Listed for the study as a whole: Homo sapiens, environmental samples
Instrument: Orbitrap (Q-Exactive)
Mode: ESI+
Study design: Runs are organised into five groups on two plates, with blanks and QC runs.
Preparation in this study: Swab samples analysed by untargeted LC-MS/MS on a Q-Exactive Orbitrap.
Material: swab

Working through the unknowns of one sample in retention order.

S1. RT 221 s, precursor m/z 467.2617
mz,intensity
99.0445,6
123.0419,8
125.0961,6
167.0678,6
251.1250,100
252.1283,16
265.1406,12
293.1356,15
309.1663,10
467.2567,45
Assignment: Ion formula probably C25H39O8+. This scan alone may not settle the call. Much of the strong signal is not assigned to this ion.

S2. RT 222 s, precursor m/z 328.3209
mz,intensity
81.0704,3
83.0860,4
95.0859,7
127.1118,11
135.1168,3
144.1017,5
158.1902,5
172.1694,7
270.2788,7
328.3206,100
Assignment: Ion formula probably C20H42NO2+. This scan alone may not settle the call. (p = 0.86)

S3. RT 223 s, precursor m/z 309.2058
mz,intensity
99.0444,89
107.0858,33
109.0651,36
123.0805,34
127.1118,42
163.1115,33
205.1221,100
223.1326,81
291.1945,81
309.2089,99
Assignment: Small ions: 127.1118 C8H15O+, 109.0651 C7H9O+, 99.0444 C5H7O2+. No confident formula. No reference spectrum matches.

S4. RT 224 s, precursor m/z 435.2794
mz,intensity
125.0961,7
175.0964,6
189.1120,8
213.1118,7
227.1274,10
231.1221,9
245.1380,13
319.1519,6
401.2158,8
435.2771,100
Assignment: Small ions: 125.0961 C8H13O+. No confident formula. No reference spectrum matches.

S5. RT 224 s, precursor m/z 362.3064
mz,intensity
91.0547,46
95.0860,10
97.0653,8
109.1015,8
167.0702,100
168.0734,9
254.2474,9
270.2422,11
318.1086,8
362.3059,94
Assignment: Ion formula probably C23H40NO2+.

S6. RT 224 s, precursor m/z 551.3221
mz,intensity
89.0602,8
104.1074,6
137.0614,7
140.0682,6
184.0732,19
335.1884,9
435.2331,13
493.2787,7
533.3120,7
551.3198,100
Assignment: Mass differences fit H2O to 533.3120. Small ions: 104.1074 C5H14NO+, 89.0602 C4H9O2+. Commonly read as 104.1074 (choline), 89.0602 (polyethylene glycol unit), though other structures fit. No confident formula. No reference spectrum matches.

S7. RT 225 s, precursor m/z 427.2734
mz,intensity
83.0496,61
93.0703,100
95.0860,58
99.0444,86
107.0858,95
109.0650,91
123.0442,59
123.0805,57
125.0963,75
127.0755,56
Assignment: Small ions: 109.0650 C7H9O+, 107.0858 C8H11+, 93.0703 C7H9+. Formula candidates: C21H39N4O3S+ (90% of fragment height). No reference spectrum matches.

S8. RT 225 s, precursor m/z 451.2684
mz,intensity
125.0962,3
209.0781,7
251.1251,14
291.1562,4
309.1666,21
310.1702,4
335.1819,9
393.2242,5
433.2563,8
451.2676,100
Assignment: Small ions: 125.0962 C8H13O+. No confident formula. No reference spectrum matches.

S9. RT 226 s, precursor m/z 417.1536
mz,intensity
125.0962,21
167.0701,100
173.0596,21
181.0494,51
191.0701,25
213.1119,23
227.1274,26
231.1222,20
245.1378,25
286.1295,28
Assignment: Ion formula probably C22H25O8+. (p = 0.56)

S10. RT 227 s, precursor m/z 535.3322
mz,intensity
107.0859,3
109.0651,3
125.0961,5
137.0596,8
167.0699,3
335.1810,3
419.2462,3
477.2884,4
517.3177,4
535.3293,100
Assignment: Small ions: 125.0961 C8H13O+, 109.0651 C7H9O+, 107.0859 C8H11+. No confident formula. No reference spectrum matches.

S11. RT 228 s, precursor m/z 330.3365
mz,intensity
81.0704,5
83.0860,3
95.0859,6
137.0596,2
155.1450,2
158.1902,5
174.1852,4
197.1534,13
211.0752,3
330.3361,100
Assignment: Ion formula probably C20H44NO2+.

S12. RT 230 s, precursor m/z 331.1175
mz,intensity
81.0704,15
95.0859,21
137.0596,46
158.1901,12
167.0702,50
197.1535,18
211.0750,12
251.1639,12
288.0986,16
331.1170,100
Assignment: C18H19O6+; most likely C18H18O6 as [M+H]+. No structure assigned. (p = 0.78)

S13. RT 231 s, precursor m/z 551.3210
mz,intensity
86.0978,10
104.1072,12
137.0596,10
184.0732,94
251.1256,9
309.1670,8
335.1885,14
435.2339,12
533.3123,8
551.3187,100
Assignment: Small ions: 104.1072 C5H14NO+. No confident formula. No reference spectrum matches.

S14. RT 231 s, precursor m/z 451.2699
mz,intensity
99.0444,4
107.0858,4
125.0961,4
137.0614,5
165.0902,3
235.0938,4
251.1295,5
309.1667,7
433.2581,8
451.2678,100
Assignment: Small ions: 125.0961 C8H13O+, 107.0858 C8H11+, 99.0444 C5H7O2+. No confident formula. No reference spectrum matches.

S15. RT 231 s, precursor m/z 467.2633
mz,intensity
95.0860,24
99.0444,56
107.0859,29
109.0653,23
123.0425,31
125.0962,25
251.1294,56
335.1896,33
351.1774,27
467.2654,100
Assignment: Ion formula probably C25H39O8+. This scan alone may not settle the call.

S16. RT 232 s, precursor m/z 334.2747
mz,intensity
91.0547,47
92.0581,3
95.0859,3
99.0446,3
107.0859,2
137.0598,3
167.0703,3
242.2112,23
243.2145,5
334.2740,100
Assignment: C21H36NO2+; most likely C21H36NO2 as [M]+. No structure assigned. (p = 0.84).
Possible structures for C21H36NO2 [M]+ (probability): C[N+](C)(CCCCCCCCCCCC(=O)O)Cc1ccccc1 (in silico) (0.21); other (0.79)

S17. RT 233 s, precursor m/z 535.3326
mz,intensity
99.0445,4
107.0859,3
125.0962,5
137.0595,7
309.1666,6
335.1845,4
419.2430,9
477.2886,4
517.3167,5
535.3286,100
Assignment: Small ions: 125.0962 C8H13O+, 107.0859 C8H11+, 99.0445 C5H7O2+. No confident formula. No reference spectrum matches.

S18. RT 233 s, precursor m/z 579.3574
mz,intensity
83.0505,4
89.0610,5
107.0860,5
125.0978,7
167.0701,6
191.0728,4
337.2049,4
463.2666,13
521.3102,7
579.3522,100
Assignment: Small ions: 107.0860 C8H11+. No confident formula. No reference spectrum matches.

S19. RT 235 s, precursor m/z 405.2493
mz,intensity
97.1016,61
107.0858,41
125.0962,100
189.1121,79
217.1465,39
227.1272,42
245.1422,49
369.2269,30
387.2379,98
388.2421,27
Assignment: Ion formula probably C20H37O8+.

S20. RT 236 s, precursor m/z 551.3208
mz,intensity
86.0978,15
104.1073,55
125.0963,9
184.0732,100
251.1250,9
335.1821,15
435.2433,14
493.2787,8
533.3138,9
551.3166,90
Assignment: Small ions: 125.0963 C8H13O+, 104.1073 C5H14NO+. Commonly read as 104.1073 (choline), though other structures fit. No confident formula. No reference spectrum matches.

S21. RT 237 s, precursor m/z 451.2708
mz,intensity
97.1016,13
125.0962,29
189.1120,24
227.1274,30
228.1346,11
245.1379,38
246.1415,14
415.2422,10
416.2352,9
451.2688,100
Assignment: Mass differences fit H2O + NH3 to 416.2352. Ion formula probably C21H40NO9+.

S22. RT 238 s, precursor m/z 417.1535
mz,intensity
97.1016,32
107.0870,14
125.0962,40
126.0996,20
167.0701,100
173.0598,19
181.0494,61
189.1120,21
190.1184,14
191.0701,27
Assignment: C22H25O8+; most likely C22H24O8 as [M+H]+. No structure assigned. (p = 0.72)

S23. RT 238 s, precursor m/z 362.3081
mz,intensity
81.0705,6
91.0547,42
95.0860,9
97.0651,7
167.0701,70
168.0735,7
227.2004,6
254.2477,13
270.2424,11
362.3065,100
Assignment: Small ions: 97.0651 C6H9O+, 95.0860 C7H11+, 91.0547 C7H7+. Commonly read as 91.0547 (benzyl or tropylium), though other structures fit. No confident formula. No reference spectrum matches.

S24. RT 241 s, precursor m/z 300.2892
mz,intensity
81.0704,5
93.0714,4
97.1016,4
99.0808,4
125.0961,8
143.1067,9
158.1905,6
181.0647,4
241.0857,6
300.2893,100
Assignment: Composition C18H38NO2+; not identified further.

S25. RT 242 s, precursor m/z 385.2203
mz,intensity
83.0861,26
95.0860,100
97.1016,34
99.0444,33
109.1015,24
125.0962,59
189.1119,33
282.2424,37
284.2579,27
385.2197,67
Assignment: Small ions: 125.0962 C8H13O+, 97.1016 C7H13+, 95.0860 C7H11+. No confident formula. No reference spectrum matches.

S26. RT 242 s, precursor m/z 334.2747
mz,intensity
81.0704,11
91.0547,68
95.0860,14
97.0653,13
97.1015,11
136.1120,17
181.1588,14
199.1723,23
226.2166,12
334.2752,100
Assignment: C21H36NO2+; most likely C21H36NO2 as [M]+. No structure assigned. (p = 0.74)

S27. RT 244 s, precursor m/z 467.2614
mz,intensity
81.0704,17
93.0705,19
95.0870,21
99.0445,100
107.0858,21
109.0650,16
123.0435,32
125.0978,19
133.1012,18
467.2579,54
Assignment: Small ions: 107.0858 C8H11+, 99.0445 C5H7O2+, 93.0705 C7H9+. No confident formula. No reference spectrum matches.

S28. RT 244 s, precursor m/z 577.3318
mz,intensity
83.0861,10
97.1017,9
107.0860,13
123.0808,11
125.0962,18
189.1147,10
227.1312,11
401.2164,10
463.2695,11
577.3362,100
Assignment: Small ions: 125.0962 C8H13O+, 123.0808 C8H11O+, 107.0860 C8H11+. No confident formula. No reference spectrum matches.

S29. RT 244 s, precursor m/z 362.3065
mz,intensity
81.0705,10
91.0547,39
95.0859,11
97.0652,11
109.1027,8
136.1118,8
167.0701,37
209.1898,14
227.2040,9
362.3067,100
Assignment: C23H40NO2+; most likely C23H40NO2 as [M]+. No structure assigned. (p = 0.86).
Possible structures for C23H40NO2 [M]+ (probability): C[N+](C)(CCCCCCCCCCCCCC(=O)O)Cc1ccccc1 (0.11); other (0.89)

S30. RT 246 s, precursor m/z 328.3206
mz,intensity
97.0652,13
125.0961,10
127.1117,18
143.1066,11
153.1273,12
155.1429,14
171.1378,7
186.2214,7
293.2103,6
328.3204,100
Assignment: Ion formula probably C20H42NO2+. (p = 0.82)
